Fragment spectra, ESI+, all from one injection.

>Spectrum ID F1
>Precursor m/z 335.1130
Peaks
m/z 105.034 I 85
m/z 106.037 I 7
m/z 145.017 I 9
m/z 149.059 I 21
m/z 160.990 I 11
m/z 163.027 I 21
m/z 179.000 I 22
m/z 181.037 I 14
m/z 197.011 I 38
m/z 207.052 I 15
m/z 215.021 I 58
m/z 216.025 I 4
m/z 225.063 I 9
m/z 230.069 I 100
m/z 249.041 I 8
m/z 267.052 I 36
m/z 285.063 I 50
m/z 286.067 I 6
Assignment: Reads as metal adduct ion. Estimated probability 0.66. Retention time: 3.7 min.

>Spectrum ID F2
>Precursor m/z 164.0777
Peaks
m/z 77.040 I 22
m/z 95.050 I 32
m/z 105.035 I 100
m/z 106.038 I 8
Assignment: Tentative composition C10H11O2+. What was isolated is the M+1 isotope of that ion. Retention time: 4.5 min.

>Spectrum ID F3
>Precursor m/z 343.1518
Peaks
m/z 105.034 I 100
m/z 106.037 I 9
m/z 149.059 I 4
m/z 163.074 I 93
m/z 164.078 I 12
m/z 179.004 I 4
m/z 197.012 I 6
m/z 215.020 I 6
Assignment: [M+H]+ of C20H22O5; best candidate, uncertain: Di(propylene glycol) dibenzoate, CC(COCC(C)OC(=O)c1ccccc1)OC(=O)c1ccccc1. Class: Benzene and substituted derivatives. Estimated probability 0.58. Retention time: 3.9 min.
Chance of each structure for C20H22O5 [M+H]+: Di(propylene glycol) dibenzoate, CC(COCC(C)OC(=O)c1ccccc1)OC(=O)c1ccccc1: 0.58; 2-(2-benzoyloxypropoxy)propyl benzoate, CC(COC(=O)c1ccccc1)OCC(C)OC(=O)c1ccccc1: 0.11; 3-(3-benzoyloxypropoxy)propyl benzoate, O=C(OCCCOCCCOC(=O)c1ccccc1)c1ccccc1: 0.10; 2-(1-benzoyloxypropan-2-yloxy)propyl benzoate, CC(COC(=O)c1ccccc1)OC(C)COC(=O)c1ccccc1: 0.09; none of these: 0.12

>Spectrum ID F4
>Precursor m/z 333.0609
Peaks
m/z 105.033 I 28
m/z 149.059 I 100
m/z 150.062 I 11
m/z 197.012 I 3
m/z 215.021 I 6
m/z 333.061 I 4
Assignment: [M+Na]+ of C12H14N4O4S; best candidate, uncertain: Sulfadimethoxine, COc1cc(NS(=O)(=O)c2ccc(N)cc2)nc(OC)n1. This ion alone may not settle the call. Estimated probability 0.64. Retention time: 3.9 min.

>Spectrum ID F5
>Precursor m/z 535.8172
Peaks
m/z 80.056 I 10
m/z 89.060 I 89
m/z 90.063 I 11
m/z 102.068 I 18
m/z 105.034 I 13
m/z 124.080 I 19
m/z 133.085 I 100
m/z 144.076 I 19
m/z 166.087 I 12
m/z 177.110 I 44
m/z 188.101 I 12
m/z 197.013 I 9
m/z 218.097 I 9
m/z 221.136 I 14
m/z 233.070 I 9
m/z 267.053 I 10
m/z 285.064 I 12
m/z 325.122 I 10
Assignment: By mass alone: 89.060 C4H9O2+. Often a marker: 89.060 (polyethylene glycol unit); isomers are possible. No confident formula. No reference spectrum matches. Retention time: 4.0 min.

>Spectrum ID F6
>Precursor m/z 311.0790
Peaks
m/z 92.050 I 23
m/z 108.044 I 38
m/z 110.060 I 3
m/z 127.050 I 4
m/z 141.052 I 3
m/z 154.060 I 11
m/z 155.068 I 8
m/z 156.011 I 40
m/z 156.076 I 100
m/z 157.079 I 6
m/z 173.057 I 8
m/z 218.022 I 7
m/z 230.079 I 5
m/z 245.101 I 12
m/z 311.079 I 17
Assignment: [M+H]+ of C12H14N4O4S; a weak lead is Sulfadimethoxine, COc1cc(NS(=O)(=O)c2ccc(N)cc2)nc(OC)n1 or something close to it. This scan alone may not settle the call. Estimated probability 0.69. Retention time: 3.9 min.
Chance of each structure for C12H14N4O4S [M+H]+: Sulfadimethoxine, COc1cc(NS(=O)(=O)c2ccc(N)cc2)nc(OC)n1: 0.24; Sulfadoxine, COc1ncnc(NS(=O)(=O)c2ccc(N)cc2)c1OC: 0.07; sulphamoprine, COc1cc(OC)nc(NS(=O)(=O)c2ccc(N)cc2)n1: 0.03; none of these: 0.66

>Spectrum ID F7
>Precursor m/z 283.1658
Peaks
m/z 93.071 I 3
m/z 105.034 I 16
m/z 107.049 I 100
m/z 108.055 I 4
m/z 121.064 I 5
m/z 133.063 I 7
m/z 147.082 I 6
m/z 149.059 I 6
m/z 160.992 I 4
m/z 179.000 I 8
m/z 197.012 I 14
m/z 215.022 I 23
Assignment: Formula candidates: C14H23N2O4+ (63% of fragment height). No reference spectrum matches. Retention time: 4.1 min.

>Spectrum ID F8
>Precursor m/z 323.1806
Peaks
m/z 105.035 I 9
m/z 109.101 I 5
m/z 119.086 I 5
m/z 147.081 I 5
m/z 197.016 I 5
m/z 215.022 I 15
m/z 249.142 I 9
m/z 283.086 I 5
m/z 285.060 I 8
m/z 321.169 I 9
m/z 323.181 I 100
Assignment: Composition C16H28NaO5+; not identified further. This scan alone may not settle the call. Retention time: 4.2 min.

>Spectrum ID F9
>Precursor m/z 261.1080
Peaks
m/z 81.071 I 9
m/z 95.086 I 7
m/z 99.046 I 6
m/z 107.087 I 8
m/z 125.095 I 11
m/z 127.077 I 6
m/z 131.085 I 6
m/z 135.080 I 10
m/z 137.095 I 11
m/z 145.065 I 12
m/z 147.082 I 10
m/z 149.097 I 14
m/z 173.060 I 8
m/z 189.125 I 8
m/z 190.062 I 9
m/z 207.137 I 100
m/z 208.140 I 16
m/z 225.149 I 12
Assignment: By mass alone: 107.087 C8H11+, 95.086 C7H11+, 81.071 C6H9+. No confident formula. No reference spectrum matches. Retention time: 3.5 min.

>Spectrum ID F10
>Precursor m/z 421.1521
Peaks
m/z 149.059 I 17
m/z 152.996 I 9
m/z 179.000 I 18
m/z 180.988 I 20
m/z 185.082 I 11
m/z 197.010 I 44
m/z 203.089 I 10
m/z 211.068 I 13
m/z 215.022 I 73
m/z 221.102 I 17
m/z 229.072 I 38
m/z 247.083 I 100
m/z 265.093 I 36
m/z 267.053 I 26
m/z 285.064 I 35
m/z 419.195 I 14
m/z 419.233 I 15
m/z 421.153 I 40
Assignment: Tentative composition C19H26NaO9+. This ion alone may not settle the call. Estimated probability 0.52. Retention time: 4.2 min.

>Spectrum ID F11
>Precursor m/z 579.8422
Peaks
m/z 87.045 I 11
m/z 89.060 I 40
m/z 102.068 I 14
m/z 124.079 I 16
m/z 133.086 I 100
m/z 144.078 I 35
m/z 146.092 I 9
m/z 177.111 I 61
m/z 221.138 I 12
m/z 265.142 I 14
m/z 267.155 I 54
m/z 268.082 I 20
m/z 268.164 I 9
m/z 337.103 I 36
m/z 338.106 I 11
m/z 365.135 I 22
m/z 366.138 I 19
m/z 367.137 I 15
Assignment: By mass alone: 89.060 C4H9O2+, 87.045 C4H7O2+. Often a marker: 89.060 (polyethylene glycol unit); isomers are possible. No confident formula. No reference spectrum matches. Retention time: 4.0 min.

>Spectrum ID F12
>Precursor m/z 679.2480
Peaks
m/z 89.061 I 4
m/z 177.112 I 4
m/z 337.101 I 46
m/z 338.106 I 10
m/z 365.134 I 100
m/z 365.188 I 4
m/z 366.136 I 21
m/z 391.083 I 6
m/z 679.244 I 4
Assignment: Formula candidates: C29H43O18+ (96% of fragment height). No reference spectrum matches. Retention time: 4.2 min.

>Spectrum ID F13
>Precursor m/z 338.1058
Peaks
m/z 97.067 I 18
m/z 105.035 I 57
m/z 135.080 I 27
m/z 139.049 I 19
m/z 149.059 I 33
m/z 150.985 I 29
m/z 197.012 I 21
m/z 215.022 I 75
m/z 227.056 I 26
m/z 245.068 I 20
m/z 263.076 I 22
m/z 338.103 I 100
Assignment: Tentative composition C18H18NaO5+. What was isolated is the M+1 isotope of that ion. Retention time: 4.7 min.

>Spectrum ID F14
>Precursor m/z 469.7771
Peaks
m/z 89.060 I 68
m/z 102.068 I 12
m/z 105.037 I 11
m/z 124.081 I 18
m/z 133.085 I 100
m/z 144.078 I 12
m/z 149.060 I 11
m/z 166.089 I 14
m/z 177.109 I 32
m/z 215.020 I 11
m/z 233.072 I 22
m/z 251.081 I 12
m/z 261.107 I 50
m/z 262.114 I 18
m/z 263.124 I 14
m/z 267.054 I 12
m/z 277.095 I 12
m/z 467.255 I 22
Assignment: By mass alone: 89.060 C4H9O2+. Often a marker: 89.060 (polyethylene glycol unit); isomers are possible. No confident formula. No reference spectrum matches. Retention time: 3.8 min.

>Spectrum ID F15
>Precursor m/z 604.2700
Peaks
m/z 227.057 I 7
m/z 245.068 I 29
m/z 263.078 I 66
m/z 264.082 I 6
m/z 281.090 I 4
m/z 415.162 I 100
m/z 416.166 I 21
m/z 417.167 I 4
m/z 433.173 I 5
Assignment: Tentative composition C30H39N5NaO7+. This ion alone may not settle the call. Estimated probability 0.67. Retention time: 3.6 min.

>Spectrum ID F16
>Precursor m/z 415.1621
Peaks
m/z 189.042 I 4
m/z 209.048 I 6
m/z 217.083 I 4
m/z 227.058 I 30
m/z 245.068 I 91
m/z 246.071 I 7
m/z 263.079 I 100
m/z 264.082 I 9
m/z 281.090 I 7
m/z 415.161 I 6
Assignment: Tentative composition C19H27O10+. Possibly formed in the source. Much of the strong signal is not assigned to this ion. Retention time: 3.5 min.

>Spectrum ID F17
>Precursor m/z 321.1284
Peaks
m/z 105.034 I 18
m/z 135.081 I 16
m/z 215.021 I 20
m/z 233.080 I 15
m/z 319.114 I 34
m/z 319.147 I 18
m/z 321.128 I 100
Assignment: Tentative composition C15H22NaO6+. This scan alone may not settle the call. Retention time: 4.1 min.

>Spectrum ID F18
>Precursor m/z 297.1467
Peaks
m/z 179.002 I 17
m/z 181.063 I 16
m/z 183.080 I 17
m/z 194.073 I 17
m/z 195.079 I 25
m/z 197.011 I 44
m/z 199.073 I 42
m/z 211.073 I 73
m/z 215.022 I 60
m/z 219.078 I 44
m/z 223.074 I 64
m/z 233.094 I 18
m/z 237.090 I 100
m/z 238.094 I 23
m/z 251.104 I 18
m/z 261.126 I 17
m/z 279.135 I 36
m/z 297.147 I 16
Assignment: Losses from the precursor: H2O to 279.135, 2 H2O to 261.126, C2H6O to 251.104. Likely formula C19H20O3 ([M+H]+, ion C19H21O3+). Estimated probability 0.86. Retention time: 3.8 min.

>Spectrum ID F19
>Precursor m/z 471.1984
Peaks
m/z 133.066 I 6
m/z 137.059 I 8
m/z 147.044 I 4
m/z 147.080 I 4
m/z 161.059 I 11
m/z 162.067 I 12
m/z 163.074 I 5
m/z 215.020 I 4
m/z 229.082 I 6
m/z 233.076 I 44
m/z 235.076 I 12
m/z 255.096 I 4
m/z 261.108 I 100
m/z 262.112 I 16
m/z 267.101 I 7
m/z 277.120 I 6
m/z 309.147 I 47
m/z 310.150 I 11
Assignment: Losses from the precursor: C6H10O5 to 309.147. Likely formula C24H32O8 ([M+Na]+, ion C24H32NaO8+). This scan alone may not settle the call. Estimated probability 0.76. Retention time: 4.5 min.

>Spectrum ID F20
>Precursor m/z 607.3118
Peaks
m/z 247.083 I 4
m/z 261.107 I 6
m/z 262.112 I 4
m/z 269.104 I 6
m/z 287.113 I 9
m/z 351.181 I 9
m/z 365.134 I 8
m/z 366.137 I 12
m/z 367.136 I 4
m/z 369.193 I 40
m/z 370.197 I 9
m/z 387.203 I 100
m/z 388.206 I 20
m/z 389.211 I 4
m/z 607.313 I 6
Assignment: Likely formula C33H42N4O7 ([M+H]+, ion C33H43N4O7+). Class: Tetrapyrroles and derivatives. This scan alone may not settle the call. Estimated probability 0.77. Retention time: 4.7 min.

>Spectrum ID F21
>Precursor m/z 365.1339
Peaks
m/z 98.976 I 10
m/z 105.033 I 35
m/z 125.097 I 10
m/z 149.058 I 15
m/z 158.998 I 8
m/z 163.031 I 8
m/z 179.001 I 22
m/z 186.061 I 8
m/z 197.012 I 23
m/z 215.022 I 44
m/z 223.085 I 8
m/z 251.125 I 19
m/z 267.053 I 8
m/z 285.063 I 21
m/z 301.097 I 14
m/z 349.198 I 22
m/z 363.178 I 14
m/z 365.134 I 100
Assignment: Tentative composition C20H22NaO5+. This ion alone may not settle the call. Retention time: 3.8 min.

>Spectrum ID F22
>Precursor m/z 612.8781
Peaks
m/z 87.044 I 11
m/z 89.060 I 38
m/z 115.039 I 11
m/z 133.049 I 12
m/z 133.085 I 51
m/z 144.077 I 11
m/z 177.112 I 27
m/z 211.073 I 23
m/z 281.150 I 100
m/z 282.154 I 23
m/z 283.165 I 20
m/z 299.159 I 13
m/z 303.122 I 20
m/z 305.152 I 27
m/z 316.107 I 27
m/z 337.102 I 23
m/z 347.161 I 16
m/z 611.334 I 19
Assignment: By mass alone: 89.060 C4H9O2+, 87.044 C4H7O2+. Often a marker: 89.060 (polyethylene glycol unit); isomers are possible. No confident formula. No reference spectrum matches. Retention time: 4.1 min.

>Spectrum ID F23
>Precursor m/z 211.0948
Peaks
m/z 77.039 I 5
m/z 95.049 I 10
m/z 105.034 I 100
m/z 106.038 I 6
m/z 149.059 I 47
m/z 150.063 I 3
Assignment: [M+H]+ of C11H14O4, probably 2-(2-Hydroxyethoxy)ethyl benzoate, O=C(OCCOCCO)c1ccccc1. Class: Benzene and substituted derivatives. Estimated probability 0.75. Retention time: 4.1 min.
Chance of each structure for C11H14O4 [M+H]+: 2-(2-Hydroxyethoxy)ethyl benzoate, O=C(OCCOCCO)c1ccccc1: 0.75; none of these: 0.25

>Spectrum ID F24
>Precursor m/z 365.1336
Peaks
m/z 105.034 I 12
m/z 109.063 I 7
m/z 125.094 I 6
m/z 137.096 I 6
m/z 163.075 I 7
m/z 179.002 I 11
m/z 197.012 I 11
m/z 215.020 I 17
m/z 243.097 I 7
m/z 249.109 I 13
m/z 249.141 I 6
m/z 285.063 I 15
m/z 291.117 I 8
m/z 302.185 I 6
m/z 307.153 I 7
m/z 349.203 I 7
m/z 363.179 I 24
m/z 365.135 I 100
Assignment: Tentative composition C20H22NaO5+. This scan alone may not settle the call. Retention time: 4.1 min.

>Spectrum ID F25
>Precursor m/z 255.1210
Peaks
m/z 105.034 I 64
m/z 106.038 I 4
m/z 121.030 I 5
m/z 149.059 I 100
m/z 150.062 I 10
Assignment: [M+H]+ of C13H18O5, probably 2-[2-(2-hydroxyethoxy)ethoxy]ethyl benzoate, O=C(OCCOCCOCCO)c1ccccc1. Class: Benzene and substituted derivatives. Estimated probability 0.79. Retention time: 3.9 min.
Chance of each structure for C13H18O5 [M+H]+: 2-[2-(2-hydroxyethoxy)ethoxy]ethyl benzoate, O=C(OCCOCCOCCO)c1ccccc1: 0.79; none of these: 0.21

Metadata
Sample origin: Homo sapiens
Instrument: maXis
Preparation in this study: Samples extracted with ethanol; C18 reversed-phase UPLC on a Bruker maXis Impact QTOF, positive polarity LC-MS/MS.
Material: oral cavity swab
Method: C18 RP-UPLC maXis Impact positive mode
Clinical group: healthy late preterm infant
Tags: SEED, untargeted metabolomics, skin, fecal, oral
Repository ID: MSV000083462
